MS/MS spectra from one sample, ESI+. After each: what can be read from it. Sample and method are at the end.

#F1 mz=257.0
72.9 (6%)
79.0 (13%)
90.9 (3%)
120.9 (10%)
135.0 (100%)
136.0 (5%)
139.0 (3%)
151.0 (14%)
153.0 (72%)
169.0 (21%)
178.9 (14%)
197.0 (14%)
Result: Reads as inorganic or metal-containing ion. (p = 0.80). RT 0.6 min.

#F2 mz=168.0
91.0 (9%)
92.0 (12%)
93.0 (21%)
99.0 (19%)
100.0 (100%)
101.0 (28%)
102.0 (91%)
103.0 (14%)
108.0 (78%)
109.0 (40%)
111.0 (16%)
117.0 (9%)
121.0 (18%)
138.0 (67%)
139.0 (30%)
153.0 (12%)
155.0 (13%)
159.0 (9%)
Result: Likely magnesium adduct ion: MgC5H8N2OS+. (p = 0.67). RT 0.7 min.

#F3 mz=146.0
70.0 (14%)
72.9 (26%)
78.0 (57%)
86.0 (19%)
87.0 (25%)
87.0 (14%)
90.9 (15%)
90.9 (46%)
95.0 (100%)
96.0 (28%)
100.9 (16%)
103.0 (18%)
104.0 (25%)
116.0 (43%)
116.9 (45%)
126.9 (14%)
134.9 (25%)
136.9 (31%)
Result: Reads as inorganic or metal-containing ion. A better scan would help confirm this. (p = 0.72). RT 0.8 min.

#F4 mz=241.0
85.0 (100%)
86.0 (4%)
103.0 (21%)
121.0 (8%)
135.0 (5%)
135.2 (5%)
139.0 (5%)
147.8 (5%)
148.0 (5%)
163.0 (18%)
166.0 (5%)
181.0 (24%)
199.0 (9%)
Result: Reads as inorganic or metal-containing ion. (p = 0.80). RT 1.1 min.

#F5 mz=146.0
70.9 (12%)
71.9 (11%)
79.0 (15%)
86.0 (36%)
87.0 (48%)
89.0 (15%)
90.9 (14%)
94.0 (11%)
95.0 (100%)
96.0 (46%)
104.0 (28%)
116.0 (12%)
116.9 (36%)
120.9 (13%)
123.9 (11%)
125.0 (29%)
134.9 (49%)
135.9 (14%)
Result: Reads as inorganic or metal-containing ion. A better scan would help confirm this. (p = 0.71). RT 1.3 min.

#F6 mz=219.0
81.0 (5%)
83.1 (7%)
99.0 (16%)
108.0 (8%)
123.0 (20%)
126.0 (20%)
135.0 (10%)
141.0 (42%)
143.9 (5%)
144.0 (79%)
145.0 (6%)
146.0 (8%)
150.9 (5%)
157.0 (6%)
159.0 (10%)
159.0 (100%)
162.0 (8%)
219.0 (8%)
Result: Reads as inorganic or metal-containing ion. A better scan would help confirm this. (p = 0.63). RT 1.4 min.

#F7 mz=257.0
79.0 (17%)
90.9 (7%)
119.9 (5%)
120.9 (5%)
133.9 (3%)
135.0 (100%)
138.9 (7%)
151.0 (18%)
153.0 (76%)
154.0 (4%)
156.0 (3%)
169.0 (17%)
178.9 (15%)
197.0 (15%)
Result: Reads as inorganic or metal-containing ion. (p = 0.80). RT 1.4 min.

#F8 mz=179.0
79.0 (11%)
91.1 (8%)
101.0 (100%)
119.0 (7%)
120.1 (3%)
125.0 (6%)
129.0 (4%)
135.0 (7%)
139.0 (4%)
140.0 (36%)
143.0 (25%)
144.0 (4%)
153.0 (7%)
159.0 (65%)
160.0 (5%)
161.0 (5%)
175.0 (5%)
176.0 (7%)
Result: Tentative composition C4H12NaO2S2+. A better scan would help confirm this. RT 1.4 min.

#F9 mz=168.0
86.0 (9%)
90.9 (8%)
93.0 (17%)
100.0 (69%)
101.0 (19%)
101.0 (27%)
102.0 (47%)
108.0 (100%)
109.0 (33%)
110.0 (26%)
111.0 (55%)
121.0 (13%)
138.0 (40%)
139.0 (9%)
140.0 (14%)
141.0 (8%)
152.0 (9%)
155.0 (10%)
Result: Likely magnesium adduct ion: MgC5H8N2OS+. (p = 0.67). RT 1.4 min.

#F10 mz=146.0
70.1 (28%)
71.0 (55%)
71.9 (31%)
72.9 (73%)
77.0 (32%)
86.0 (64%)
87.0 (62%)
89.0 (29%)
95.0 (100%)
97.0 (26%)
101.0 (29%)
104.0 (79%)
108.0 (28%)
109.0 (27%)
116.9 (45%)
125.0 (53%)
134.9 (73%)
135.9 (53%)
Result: Reads as inorganic or metal-containing ion. A better scan would help confirm this. (p = 0.70). RT 1.8 min.

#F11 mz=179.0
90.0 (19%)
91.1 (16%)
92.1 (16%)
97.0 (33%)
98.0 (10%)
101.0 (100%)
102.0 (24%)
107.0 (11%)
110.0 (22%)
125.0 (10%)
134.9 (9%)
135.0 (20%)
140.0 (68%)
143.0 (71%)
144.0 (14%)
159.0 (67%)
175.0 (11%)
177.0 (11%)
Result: Tentative composition C4H12NaO2S2+. Another ion of the same compound would help confirm this. RT 1.9 min.

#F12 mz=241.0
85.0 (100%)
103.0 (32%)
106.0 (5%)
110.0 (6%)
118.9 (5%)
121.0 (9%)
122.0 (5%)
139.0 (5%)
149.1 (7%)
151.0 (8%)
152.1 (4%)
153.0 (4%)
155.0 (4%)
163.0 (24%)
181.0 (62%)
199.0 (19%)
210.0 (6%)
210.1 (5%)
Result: Reads as inorganic or metal-containing ion. A better scan would help confirm this. (p = 0.68). RT 2.2 min.

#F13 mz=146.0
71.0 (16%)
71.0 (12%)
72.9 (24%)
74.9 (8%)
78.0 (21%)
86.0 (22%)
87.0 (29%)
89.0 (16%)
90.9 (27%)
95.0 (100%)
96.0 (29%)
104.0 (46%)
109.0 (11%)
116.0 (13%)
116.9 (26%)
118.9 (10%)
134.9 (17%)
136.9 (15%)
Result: Reads as inorganic or metal-containing ion. A better scan would help confirm this. (p = 0.66). RT 2.4 min.

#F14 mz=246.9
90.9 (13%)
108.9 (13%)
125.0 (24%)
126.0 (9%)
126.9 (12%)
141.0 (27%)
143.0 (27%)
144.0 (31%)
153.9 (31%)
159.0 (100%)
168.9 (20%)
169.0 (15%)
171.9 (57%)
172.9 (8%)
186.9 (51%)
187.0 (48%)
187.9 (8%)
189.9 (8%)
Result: Reads as inorganic or metal-containing ion. (p = 0.80). RT 2.8 min.

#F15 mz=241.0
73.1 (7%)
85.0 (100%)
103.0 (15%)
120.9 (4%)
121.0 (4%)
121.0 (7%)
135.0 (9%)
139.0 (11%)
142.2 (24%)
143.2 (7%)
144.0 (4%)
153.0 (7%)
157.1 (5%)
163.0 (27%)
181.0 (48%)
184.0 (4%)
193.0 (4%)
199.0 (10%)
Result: Reads as inorganic or metal-containing ion. (p = 0.80). RT 2.8 min.

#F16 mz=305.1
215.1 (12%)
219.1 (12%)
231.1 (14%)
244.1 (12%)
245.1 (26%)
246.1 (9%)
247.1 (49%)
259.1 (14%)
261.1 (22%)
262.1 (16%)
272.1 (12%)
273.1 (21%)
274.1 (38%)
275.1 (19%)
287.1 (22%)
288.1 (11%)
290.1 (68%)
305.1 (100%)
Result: Likely formula C20H16O3 ([M+H]+, ion C20H17O3+). (p = 0.80). RT 3.2 min.

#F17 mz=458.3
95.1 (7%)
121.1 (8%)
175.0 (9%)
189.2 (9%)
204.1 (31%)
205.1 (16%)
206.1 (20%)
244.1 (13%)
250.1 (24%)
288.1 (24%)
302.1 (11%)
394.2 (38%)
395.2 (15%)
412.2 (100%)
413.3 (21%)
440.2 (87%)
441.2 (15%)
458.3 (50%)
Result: Tentative composition C26H36NO6+. (p = 0.83). RT 3.4 min.
Structure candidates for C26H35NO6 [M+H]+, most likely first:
0.42 CC(C(=O)O)N1Cc2c(cc(O)c3c2OC2(C3)C(C)CCC3C(C)(C)C(O)CCC32C)C1=O
0.15 SMTP-12, CC(C)=CCCC(C)=CCCC1(C)Oc2c(c(O)cc3c2CN(C(C)C(=O)O)C3=O)CC1O
0.43 something else

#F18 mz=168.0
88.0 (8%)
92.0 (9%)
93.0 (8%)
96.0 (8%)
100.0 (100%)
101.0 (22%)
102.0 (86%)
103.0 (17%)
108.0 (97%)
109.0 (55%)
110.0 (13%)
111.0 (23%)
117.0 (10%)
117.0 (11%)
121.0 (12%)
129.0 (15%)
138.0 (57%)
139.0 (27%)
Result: Likely magnesium adduct ion: MgC5H8N2OS+. (p = 0.67). RT 3.5 min.

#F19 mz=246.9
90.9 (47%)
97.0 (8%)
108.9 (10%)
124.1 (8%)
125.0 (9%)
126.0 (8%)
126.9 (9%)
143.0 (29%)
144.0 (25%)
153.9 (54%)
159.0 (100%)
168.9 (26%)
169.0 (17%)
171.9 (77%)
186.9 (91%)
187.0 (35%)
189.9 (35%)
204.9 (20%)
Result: Reads as inorganic or metal-containing ion. A better scan would help confirm this. (p = 0.70). RT 3.5 min.

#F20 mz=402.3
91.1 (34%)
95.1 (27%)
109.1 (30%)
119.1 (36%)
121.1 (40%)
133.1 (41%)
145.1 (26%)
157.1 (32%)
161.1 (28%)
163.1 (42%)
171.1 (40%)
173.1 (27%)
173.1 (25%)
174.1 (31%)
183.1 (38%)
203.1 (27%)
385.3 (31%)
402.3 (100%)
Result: Tentative composition C24H36NO4+. A better scan would help confirm this. (p = 0.74). RT 3.7 min.

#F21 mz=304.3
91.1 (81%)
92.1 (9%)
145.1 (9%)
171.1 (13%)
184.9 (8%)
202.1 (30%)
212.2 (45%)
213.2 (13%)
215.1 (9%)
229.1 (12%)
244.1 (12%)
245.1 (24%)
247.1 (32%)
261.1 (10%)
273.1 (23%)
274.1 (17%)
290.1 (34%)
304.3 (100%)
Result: [M]+ of C21H38N; a weak lead is Benzododecinium, CCCCCCCCCCCC[N+](C)(C)Cc1ccccc1 or something close to it. RT 3.7 min.

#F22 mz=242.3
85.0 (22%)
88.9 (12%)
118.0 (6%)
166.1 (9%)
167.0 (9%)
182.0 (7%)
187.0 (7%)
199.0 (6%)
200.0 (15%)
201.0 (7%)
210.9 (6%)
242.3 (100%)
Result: Tentative composition C16H36N+. RT 3.8 min.

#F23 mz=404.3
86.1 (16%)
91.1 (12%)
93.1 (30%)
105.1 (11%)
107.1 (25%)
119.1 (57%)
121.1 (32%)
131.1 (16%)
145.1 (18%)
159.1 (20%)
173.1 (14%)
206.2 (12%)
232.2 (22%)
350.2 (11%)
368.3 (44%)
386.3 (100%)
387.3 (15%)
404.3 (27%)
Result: Likely formula C24H37NO4 ([M+H]+, ion C24H38NO4+). (p = 0.72). RT 4.0 min.

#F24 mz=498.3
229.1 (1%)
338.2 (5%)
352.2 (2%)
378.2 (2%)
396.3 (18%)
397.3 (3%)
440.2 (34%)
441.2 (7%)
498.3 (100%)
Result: Likely CC1=CC2C=C(C)C(C)C3C(CC(C)C)NC(=O)C23OC(=O)CC2OC(C)(C)OC2C(O)CC1 (C27H41NO6, [M+Na]+). Class: Macrolides and analogues. (p = 0.83). RT 4.0 min.
Structure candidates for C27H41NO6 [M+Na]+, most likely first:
0.83 CC1=CC2C=C(C)C(C)C3C(CC(C)C)NC(=O)C23OC(=O)CC2OC(C)(C)OC2C(O)CC1
0.17 something else

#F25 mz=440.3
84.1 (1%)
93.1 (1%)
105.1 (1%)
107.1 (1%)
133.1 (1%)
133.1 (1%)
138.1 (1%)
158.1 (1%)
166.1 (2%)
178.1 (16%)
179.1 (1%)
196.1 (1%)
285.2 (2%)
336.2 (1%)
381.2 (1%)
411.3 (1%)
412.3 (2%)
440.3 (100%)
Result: Likely formula C25H39NO4 ([M+Na]+, ion C25H39NNaO4+). (p = 0.74). RT 4.1 min.
Structure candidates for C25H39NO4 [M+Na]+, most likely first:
0.13 COC(=O)C=CCCCCC(C)=CC1C=C(C)C(C)C2C(CC(C)C)NC(=O)C12O (in silico)
0.87 something else

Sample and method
MS platform: Maxis II HD Bruker q-TOF
Run details: run type: standard
Study: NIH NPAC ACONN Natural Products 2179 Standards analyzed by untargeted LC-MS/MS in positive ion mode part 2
